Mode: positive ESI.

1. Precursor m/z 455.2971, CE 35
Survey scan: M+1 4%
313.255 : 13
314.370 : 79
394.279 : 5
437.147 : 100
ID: Ion formula probably C21H45NO7P+. The selected precursor is its M+1 isotope peak. Eluted at 40.0 min.

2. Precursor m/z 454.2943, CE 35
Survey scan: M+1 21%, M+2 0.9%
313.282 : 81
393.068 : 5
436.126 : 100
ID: Ion formula probably C21H45NO7P+. This scan alone may not settle the call. Some main peaks are unassigned, so the spectrum may be mixed. Eluted at 40.0 min.

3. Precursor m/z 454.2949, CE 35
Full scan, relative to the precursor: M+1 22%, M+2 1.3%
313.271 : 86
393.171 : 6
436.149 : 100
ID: Ion formula probably C21H45NO7P+. This scan alone may not settle the call. Some main peaks are unassigned, so the spectrum may be mixed. Eluted at 40.0 min.

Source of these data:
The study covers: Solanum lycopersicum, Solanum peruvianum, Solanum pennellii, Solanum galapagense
Mass spectrometer: LTQ-FT (Thermo Fisher Scientific)
Run details: organism: Solanum galapagense; cultivar: LA1408; tissue: fruit
Data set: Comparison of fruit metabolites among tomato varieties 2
